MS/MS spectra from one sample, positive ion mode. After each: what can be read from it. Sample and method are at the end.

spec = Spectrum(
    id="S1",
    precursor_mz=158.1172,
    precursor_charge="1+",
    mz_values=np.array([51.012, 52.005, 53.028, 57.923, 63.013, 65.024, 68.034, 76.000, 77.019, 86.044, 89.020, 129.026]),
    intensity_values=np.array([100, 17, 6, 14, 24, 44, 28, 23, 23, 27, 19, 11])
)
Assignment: Tentative composition C8H16NO2+. Some main peaks are unassigned, so the spectrum may be mixed. tR 0.8 min.

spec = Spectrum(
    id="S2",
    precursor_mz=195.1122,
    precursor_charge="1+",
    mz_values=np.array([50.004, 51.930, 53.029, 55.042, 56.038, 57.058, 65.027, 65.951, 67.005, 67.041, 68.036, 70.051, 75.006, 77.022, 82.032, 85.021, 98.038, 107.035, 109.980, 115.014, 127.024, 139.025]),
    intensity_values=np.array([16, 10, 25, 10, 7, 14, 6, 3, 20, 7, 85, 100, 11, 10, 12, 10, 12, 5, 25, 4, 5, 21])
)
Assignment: Tentative composition C10H15N2O2+. A better scan would help confirm this. Some main peaks are unassigned, so the spectrum may be mixed. tR 0.8 min.

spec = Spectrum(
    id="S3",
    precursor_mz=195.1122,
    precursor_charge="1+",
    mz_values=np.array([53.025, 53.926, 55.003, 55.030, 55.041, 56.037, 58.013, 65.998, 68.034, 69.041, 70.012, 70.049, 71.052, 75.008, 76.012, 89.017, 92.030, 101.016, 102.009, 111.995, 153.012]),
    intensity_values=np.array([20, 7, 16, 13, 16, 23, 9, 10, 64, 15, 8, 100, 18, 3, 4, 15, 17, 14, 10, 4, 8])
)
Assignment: Tentative composition C10H15N2O2+. A better scan would help confirm this. Some main peaks are unassigned, so the spectrum may be mixed. tR 0.9 min.

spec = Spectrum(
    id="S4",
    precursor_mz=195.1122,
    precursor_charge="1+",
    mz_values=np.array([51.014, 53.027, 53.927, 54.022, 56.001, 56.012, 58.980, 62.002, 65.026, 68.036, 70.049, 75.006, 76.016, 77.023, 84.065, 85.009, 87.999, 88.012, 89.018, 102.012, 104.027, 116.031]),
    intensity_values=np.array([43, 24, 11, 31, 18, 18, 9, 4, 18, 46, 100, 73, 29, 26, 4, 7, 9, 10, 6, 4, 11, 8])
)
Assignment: Tentative composition C10H15N2O2+. A better scan would help confirm this. Some main peaks are unassigned, so the spectrum may be mixed. tR 0.9 min.

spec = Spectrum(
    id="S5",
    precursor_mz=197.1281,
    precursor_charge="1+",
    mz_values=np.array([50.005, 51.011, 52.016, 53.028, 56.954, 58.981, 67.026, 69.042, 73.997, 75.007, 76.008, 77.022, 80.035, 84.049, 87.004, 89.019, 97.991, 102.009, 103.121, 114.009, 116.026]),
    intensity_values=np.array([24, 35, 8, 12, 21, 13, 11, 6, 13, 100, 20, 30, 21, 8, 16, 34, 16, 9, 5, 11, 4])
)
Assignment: Tentative composition C10H17N2O2+. Another ion of the same compound would help confirm this. Some main peaks are unassigned, so the spectrum may be mixed. tR 0.9 min.

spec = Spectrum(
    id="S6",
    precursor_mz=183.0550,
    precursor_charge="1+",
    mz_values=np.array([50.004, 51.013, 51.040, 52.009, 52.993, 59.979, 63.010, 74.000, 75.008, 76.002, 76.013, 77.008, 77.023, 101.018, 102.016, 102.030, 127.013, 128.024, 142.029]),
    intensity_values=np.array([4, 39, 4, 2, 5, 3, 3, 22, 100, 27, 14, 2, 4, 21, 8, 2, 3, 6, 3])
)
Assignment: Neutral losses: C5H8O4 to 51.013. Low-mass fragments fit 75.008 C2H3O3+. No formula scored well. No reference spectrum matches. tR 0.9 min.

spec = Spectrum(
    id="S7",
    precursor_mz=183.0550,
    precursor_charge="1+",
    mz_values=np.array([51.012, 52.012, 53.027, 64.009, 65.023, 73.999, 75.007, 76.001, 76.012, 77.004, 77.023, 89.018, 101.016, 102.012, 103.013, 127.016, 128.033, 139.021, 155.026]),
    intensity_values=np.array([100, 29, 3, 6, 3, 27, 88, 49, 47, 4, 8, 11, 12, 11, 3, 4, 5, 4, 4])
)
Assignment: Neutral losses: C5H8O4 to 51.012. No formula scored well. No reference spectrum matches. tR 0.9 min.

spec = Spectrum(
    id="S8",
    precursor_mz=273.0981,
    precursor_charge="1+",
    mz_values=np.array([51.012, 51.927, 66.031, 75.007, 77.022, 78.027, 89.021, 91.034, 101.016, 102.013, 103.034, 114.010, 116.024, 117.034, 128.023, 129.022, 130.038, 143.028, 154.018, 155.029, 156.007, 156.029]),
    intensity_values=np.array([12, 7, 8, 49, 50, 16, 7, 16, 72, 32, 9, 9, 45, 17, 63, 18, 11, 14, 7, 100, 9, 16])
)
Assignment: Low-mass fragments fit 77.022 C2H5O3+, 75.007 C2H3O3+. No formula scored well. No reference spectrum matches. tR 0.9 min.

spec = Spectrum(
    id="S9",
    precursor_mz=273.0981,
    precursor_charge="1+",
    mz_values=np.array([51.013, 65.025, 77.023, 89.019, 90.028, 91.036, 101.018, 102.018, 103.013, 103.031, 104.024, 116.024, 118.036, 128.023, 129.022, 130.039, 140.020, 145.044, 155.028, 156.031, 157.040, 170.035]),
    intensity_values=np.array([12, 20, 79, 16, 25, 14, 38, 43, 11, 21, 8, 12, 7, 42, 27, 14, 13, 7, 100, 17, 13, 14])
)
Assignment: Low-mass fragments fit 102.018 C3H4NO3+, 77.023 C2H5O3+. No formula scored well. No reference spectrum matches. tR 0.9 min.

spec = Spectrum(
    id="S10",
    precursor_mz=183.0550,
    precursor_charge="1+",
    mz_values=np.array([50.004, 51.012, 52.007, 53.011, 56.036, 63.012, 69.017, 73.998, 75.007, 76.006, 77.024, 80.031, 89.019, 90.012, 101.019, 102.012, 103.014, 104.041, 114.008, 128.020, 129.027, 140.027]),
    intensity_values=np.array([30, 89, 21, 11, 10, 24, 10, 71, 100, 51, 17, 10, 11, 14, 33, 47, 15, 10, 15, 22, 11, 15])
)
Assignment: Neutral losses: C5H8O4 to 51.012. No formula scored well. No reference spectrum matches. tR 0.9 min.

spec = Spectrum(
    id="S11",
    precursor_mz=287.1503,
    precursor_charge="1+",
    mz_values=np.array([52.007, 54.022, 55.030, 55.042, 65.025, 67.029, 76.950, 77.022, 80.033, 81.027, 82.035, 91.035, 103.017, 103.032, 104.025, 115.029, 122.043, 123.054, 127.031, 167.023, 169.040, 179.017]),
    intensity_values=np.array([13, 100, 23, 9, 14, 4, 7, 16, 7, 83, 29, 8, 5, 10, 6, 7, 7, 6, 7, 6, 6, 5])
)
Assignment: Low-mass fragments fit 77.022 C2H5O3+, 55.030 C2H3N2+. No formula scored well. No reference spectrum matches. tR 0.9 min.

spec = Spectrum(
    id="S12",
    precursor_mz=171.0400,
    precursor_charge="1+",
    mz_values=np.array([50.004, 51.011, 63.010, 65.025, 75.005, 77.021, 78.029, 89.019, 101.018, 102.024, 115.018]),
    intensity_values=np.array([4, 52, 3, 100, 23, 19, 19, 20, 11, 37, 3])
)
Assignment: Tentative composition C9H8NaO2+. Another ion of the same compound would help confirm this. Some main peaks are unassigned, so the spectrum may be mixed. tR 0.9 min.

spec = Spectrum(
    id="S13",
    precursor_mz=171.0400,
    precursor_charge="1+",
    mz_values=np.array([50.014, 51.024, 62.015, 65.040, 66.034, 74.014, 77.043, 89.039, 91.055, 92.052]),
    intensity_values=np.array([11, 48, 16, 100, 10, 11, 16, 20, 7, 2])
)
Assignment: Tentative composition C9H8NaO2+. Another ion of the same compound would help confirm this. tR 0.9 min.
Annotated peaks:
51.024 C4H3+
65.040 C5H5+
89.039 C7H5+
91.055 C7H7+

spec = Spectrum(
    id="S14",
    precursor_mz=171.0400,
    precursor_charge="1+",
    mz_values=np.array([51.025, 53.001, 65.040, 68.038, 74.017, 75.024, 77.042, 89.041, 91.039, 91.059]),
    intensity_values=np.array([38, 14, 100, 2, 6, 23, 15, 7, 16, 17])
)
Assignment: Tentative composition C9H8NaO2+. Another ion of the same compound would help confirm this. tR 0.9 min.

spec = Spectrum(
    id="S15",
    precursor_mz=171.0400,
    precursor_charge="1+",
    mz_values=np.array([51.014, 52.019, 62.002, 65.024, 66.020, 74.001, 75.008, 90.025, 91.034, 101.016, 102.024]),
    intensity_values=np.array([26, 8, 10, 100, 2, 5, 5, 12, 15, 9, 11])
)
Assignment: Tentative composition C9H8NaO2+. Another ion of the same compound would help confirm this. Some main peaks are unassigned, so the spectrum may be mixed. tR 0.9 min.

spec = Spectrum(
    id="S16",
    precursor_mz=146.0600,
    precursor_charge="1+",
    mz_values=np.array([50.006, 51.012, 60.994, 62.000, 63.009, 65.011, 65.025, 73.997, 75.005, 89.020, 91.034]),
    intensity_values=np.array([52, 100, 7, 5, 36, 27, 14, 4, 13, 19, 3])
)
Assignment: Tentative composition C9H8NO+. tR 0.9 min.

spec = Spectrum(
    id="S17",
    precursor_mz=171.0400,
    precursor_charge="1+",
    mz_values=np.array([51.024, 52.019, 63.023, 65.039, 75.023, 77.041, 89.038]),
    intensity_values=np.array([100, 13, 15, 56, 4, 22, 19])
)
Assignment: Tentative composition C9H8NaO2+. Another ion of the same compound would help confirm this. tR 0.9 min.
Annotated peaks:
51.024 C4H3+
63.023 C5H3+
65.039 C5H5+
89.038 C7H5+

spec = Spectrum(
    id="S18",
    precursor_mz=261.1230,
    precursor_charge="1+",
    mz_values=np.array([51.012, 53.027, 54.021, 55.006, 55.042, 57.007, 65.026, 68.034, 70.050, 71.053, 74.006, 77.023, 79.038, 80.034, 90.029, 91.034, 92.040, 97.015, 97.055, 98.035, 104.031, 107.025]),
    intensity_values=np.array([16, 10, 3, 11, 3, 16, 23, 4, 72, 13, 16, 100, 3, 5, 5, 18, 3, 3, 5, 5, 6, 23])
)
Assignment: Tentatively cyclo(tyrosyl-prolyl), O=C1NC(Cc2ccc(O)cc2)C(=O)N2CCCC12 or a related isomer (C14H16N2O3, [M+H]+). Class: Carboxylic acids and derivatives. A better scan would help confirm this. tR 0.9 min.
Chance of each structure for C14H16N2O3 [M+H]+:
cyclo(tyrosyl-prolyl), O=C1NC(Cc2ccc(O)cc2)C(=O)N2CCCC12 (0.67)
not listed (0.33)
Annotated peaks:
77.023 C2H5O3+
80.034 CH6NO3+
107.025 C5H3N2O+

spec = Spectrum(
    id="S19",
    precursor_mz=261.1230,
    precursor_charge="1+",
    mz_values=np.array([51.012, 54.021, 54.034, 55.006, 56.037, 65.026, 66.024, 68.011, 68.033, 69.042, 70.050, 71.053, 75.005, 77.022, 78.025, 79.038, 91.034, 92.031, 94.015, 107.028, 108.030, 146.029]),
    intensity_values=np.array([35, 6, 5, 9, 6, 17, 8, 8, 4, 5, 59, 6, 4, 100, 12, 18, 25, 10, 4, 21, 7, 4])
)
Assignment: Composition C14H17N2O3+; not identified further. A better scan would help confirm this. tR 1.0 min.

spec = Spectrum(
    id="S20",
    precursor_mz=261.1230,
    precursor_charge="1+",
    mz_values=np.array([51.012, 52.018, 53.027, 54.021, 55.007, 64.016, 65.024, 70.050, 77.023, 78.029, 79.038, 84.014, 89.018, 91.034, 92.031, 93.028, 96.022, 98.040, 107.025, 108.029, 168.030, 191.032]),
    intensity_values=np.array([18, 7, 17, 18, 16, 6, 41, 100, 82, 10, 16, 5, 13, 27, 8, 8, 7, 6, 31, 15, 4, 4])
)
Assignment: Composition C14H17N2O3+; not identified further. Class: Carboxylic acids and derivatives. A better scan would help confirm this. tR 1.0 min.
Annotated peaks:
64.016 C4H2N+
65.024 CH5O3+
77.023 C2H5O3+
79.038 C2H7O3+
107.025 C5H3N2O+

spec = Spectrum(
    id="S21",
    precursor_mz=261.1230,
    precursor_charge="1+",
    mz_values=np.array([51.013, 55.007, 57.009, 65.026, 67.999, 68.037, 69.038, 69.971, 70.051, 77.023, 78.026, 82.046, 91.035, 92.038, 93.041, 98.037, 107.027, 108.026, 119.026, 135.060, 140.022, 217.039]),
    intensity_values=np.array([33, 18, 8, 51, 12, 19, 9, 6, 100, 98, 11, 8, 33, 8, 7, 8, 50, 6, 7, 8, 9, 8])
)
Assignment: C14H17N2O3+; most likely C14H16N2O3 as [M+H]+. No structure assigned. A better scan would help confirm this. tR 1.0 min.
Annotated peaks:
77.023 C2H5O3+

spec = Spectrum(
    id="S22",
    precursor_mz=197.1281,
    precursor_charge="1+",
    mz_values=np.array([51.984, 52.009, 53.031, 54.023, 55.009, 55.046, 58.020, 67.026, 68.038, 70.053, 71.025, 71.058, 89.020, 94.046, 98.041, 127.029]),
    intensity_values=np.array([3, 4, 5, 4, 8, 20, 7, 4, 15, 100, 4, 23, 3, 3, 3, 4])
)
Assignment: Tentative composition C10H17N2O2+. Class: Carboxylic acids and derivatives. A better scan would help confirm this. tR 1.0 min.
Chance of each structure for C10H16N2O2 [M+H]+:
2-(pyrrolidine-1-carbonyl)pyrrolidine-1-carbaldehyde, O=CN1CCCC1C(=O)N1CCCC1 (0.13)
not listed (0.87)

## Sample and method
Organism or sample type: Antarctic bacteria
Mass spectrometer: Agilent QTOF
Study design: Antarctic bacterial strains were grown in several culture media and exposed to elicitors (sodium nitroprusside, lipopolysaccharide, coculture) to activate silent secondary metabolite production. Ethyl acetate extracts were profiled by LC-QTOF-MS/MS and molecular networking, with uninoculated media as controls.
Run details: medium: YES
Data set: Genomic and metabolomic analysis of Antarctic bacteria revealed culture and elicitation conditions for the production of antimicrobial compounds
